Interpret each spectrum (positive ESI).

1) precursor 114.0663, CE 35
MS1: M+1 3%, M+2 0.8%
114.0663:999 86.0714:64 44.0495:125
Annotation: [M+H]+ of C4H7N3O, probably Creatinine, CN1CC(=O)NC1=N. It comes off at 10.0 min.
Peak formulas, by exact mass: 44.0495 = C2H6N+ loss of C2H2N2O; 86.0714 = C3H8N3+ loss of CO; 114.0663 = C4H8N3O+ precursor
Possible structures for C4H7N3O [M+H]+ (probability): Creatinine, CN1CC(=O)NC1=N 0.85; not listed 0.15

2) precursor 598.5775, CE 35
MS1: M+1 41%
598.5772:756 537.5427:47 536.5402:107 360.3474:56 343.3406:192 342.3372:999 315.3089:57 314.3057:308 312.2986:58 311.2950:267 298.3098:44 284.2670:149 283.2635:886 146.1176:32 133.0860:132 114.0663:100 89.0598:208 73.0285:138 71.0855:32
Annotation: Best ion formula, uncertain: C37H76NO4+. It comes off at 10.0 min.
Peak formulas, by exact mass: 73.0285 = C3H5O2+; 283.2635 = C18H35O2+; 298.3098 = C19H40NO+; 311.2950 = C20H39O2+; 314.3057 = C19H40NO2+; 342.3372 = C21H44NO2+; 360.3474 = C21H46NO3+; 536.5402 = C35H70NO2+ loss of C2H6O2; 598.5772 = C37H76NO4+ precursor

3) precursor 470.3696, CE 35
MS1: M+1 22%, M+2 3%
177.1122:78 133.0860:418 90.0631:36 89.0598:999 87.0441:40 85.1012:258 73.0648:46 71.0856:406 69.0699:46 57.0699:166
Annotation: Tentatively CCCCCCCCCOCCOCCOCCOCCOCCOCCOCCO or a related isomer (C23H48O8, [M+NH4]+). Likely class: Organooxygen compounds. It comes off at 9.8 min.
Peak formulas, by exact mass: 57.0699 = C4H9+; 69.0699 = C5H9+; 71.0856 = C5H11+; 73.0648 = C4H9O+; 85.1012 = C6H13+; 89.0598 = C4H9O2+; 133.0860 = C6H13O3+; 177.1122 = C8H17O4+
Possible structures for C23H48O8 [M+NH4]+ (probability): CCCCCCCCCOCCOCCOCCOCCOCCOCCOCCO 0.41; CCC(C)CCCCCOCCOCCOCCOCCOCCOCCOCCO (in silico) 0.03; CC(C)CCCCCCOCCOCCOCCOCCOCCOCCOCCO (in silico) 0.03; not listed 0.53

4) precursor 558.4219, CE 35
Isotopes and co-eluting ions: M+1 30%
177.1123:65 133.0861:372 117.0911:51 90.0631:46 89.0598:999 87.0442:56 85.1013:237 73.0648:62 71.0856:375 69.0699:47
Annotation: [M+NH4]+ of C27H56O10; best candidate, uncertain: CCCCCCCCCOCCOCCOCCOCCOCCOCCOCCOCCOCCO. It comes off at 9.8 min.
Peak formulas, by exact mass: 69.0699 = C5H9+; 71.0856 = C5H11+; 73.0648 = C4H9O+; 85.1013 = C6H13+; 87.0442 = C4H7O2+; 89.0598 = C4H9O2+; 117.0911 = C6H13O2+; 133.0861 = C6H13O3+; 177.1123 = C8H17O4+
Possible structures for C27H56O10 [M+NH4]+ (probability): CCCCCCCCCOCCOCCOCCOCCOCCOCCOCCOCCOCCO 0.56; not listed 0.44

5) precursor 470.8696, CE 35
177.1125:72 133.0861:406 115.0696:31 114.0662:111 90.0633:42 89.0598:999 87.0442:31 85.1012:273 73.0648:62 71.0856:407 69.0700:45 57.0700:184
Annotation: By mass alone: 133.0861 C6H13O3+, 114.0662 C4H8N3O+, 89.0598 C4H9O2+, 85.1012 C6H13+, 73.0648 C4H9O+, 71.0856 C5H11+, 57.0700 C4H9+. No formula scored well. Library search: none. It comes off at 9.8 min.

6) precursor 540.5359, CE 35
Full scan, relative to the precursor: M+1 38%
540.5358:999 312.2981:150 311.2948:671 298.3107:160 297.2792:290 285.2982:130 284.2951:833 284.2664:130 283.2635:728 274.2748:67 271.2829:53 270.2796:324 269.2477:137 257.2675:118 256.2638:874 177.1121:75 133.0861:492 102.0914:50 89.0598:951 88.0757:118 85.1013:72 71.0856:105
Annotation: Best ion formula, uncertain: C34H70NO3+. It comes off at 9.8 min.
Peak formulas, by exact mass: 71.0856 = C5H11+; 85.1013 = C6H13+; 88.0757 = C4H10NO+; 102.0914 = C5H12NO+; 256.2638 = C16H34NO+; 269.2477 = C17H33O2+; 270.2796 = C17H36NO+; 274.2748 = C16H36NO2+; 283.2635 = C18H35O2+; 284.2951 = C18H38NO+; 297.2792 = C19H37O2+; 298.3107 = C19H40NO+; 311.2948 = C20H39O2+; 540.5358 = C34H70NO3+ precursor

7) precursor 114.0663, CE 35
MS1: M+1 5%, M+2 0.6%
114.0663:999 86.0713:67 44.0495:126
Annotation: [M+H]+ of C4H7N3O, probably Creatinine, CN1CC(=O)NC1=N. It comes off at 9.9 min.
Peak formulas, by exact mass: 44.0495 = C2H6N+ loss of C2H2N2O; 86.0713 = C3H8N3+ loss of CO; 114.0663 = C4H8N3O+ precursor
Possible structures for C4H7N3O [M+H]+ (probability): Creatinine, CN1CC(=O)NC1=N 0.85; not listed 0.15

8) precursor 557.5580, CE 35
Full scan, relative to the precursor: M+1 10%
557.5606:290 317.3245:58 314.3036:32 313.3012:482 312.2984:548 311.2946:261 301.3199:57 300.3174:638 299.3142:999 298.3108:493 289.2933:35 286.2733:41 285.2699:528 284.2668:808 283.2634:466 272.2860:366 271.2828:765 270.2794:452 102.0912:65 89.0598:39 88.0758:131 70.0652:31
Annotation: By mass alone: 102.0912 C5H12NO+, 88.0758 C4H10NO+. No formula scored well. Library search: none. It comes off at 10.0 min.

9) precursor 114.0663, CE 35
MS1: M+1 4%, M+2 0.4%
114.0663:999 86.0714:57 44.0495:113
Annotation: [M+H]+ of C4H7N3O, probably Creatinine, CN1CC(=O)NC1=N. It comes off at 9.9 min.
Peak formulas, by exact mass: 44.0495 = C2H6N+ loss of C2H2N2O; 86.0714 = C3H8N3+ loss of CO; 114.0663 = C4H8N3O+ precursor
Possible structures for C4H7N3O [M+H]+ (probability): Creatinine, CN1CC(=O)NC1=N 0.85; not listed 0.15

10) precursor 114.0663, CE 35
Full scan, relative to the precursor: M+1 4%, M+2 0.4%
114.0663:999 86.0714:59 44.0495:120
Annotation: [M+H]+ of C4H7N3O, probably Creatinine, CN1CC(=O)NC1=N. It comes off at 9.9 min.
Peak formulas, by exact mass: 44.0495 = C2H6N+ loss of C2H2N2O; 86.0714 = C3H8N3+ loss of CO; 114.0663 = C4H8N3O+ precursor
Possible structures for C4H7N3O [M+H]+ (probability): Creatinine, CN1CC(=O)NC1=N 0.85; not listed 0.15

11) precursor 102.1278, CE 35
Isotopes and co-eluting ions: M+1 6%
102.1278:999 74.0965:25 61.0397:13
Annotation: Ion C6H16N+, likely [M+H]+ of C6H15N; structure open. A better scan would help confirm this. It comes off at 9.9 min.
Peak formulas, by exact mass: 74.0965 = C4H12N+ loss of C2H4; 102.1278 = C6H16N+ precursor
Possible structures for C6H15N [M+H]+ (probability): Triethylamine, CCN(CC)CC 0.37; hexylamine, CCCCCCN 0.14; not listed 0.49

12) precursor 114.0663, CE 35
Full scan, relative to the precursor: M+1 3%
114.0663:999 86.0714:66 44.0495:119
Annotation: [M+H]+ of C4H7N3O, probably Creatinine, CN1CC(=O)NC1=N. It comes off at 10.0 min.
Peak formulas, by exact mass: 44.0495 = C2H6N+ loss of C2H2N2O; 86.0714 = C3H8N3+ loss of CO; 114.0663 = C4H8N3O+ precursor
Possible structures for C4H7N3O [M+H]+ (probability): Creatinine, CN1CC(=O)NC1=N 0.85; not listed 0.15

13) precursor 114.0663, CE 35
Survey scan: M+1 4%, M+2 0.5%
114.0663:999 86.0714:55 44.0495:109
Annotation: [M+H]+ of C4H7N3O, probably Creatinine, CN1CC(=O)NC1=N. It comes off at 9.8 min.
Peak formulas, by exact mass: 44.0495 = C2H6N+ loss of C2H2N2O; 86.0714 = C3H8N3+ loss of CO; 114.0663 = C4H8N3O+ precursor
Possible structures for C4H7N3O [M+H]+ (probability): Creatinine, CN1CC(=O)NC1=N 0.85; not listed 0.15

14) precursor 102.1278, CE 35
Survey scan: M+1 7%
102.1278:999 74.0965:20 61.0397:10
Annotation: Ion C6H16N+, likely [M+H]+ of C6H15N; structure open. Likely class: Organonitrogen compounds. A better scan would help confirm this. It comes off at 10.0 min.
Peak formulas, by exact mass: 74.0965 = C4H12N+ loss of C2H4; 102.1278 = C6H16N+ precursor
Possible structures for C6H15N [M+H]+ (probability): Triethylamine, CCN(CC)CC 0.37; hexylamine, CCCCCCN 0.14; not listed 0.49

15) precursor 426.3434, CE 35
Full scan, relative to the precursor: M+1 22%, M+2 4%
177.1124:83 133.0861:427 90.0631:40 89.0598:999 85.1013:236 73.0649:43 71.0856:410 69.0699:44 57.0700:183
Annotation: Tentatively CCCCCCCCCOCCOCCOCCOCCOCCOCCO or a related isomer (C21H44O7, [M+NH4]+). It comes off at 9.8 min.
Peak formulas, by exact mass: 57.0700 = C4H9+; 69.0699 = C5H9+; 71.0856 = C5H11+; 73.0649 = C4H9O+; 85.1013 = C6H13+; 89.0598 = C4H9O2+; 133.0861 = C6H13O3+; 177.1124 = C8H17O4+
Possible structures for C21H44O7 [M+NH4]+ (probability): CCCCCCCCCOCCOCCOCCOCCOCCOCCO 0.37; CC(C)CCCCCCOCCOCCOCCOCCOCCOCCO (in silico) 0.04; not listed 0.59

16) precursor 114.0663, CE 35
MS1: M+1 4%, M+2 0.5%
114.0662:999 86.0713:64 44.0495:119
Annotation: [M+H]+ of C4H7N3O, probably Creatinine, CN1CC(=O)NC1=N. It comes off at 9.9 min.
Peak formulas, by exact mass: 44.0495 = C2H6N+ loss of C2H2N2O; 86.0713 = C3H8N3+ loss of CO; 114.0662 = C4H8N3O+ precursor
Possible structures for C4H7N3O [M+H]+ (probability): Creatinine, CN1CC(=O)NC1=N 0.85; not listed 0.15

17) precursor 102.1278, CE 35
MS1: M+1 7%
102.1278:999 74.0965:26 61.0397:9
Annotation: Ion C6H16N+, likely [M+H]+ of C6H15N; structure open. A better scan would help confirm this. It comes off at 10.0 min.
Peak formulas, by exact mass: 74.0965 = C4H12N+ loss of C2H4; 102.1278 = C6H16N+ precursor
Possible structures for C6H15N [M+H]+ (probability): Triethylamine, CCN(CC)CC 0.37; hexylamine, CCCCCCN 0.14; not listed 0.49

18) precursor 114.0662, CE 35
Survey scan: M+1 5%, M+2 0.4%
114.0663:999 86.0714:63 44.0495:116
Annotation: [M+H]+ of C4H7N3O, probably Creatinine, CN1CC(=O)NC1=N. It comes off at 9.9 min.
Peak formulas, by exact mass: 44.0495 = C2H6N+ loss of C2H2N2O; 86.0714 = C3H8N3+ loss of CO; 114.0663 = C4H8N3O+ precursor
Possible structures for C4H7N3O [M+H]+ (probability): Creatinine, CN1CC(=O)NC1=N 0.85; not listed 0.15

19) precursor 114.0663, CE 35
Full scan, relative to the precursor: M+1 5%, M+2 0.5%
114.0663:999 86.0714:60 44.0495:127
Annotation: [M+H]+ of C4H7N3O, probably Creatinine, CN1CC(=O)NC1=N. It comes off at 9.9 min.
Peak formulas, by exact mass: 44.0495 = C2H6N+ loss of C2H2N2O; 86.0714 = C3H8N3+ loss of CO; 114.0663 = C4H8N3O+ precursor
Possible structures for C4H7N3O [M+H]+ (probability): Creatinine, CN1CC(=O)NC1=N 0.85; not listed 0.15

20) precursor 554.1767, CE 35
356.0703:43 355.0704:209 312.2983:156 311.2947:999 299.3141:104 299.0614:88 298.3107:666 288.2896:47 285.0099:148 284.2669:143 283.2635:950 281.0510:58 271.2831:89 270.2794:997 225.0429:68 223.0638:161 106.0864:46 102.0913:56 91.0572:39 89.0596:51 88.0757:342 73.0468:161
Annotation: Likely siloxane background ion. A better scan would help confirm this. The spectrum may be mixed. It comes off at 9.9 min.

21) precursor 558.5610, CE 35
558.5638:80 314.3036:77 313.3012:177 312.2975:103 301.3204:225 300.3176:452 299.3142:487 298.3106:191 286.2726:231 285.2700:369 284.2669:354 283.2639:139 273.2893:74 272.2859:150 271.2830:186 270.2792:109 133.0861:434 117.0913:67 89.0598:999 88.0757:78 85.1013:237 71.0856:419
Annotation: By mass alone: 133.0861 C6H13O3+, 117.0913 C6H13O2+, 89.0598 C4H9O2+, 88.0757 C4H10NO+, 85.1013 C6H13+, 71.0856 C5H11+. No formula scored well. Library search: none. The spectrum may be mixed. It comes off at 10.0 min.

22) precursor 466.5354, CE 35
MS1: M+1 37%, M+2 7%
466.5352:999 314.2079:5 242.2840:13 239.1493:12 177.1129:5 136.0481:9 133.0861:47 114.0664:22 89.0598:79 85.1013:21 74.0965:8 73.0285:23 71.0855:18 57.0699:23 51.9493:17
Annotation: By mass alone: 133.0861 C6H13O3+, 114.0664 C4H8N3O+, 89.0598 C4H9O2+, 85.1013 C6H13+, 74.0965 C4H12N+, 73.0285 C3H5O2+, 71.0855 C5H11+, 57.0699 C4H9+. No formula scored well. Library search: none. It comes off at 9.9 min.

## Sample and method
Acquired on: Thermo Orbitrap Exploris 480
This injection: run type: pooled QC; material: Urine; chromatography: Reversed phase; ACQUITY UPLC HSS C18 (100 x 2.1mm,1.8um); sample source: Solvent Mixture
Dataset: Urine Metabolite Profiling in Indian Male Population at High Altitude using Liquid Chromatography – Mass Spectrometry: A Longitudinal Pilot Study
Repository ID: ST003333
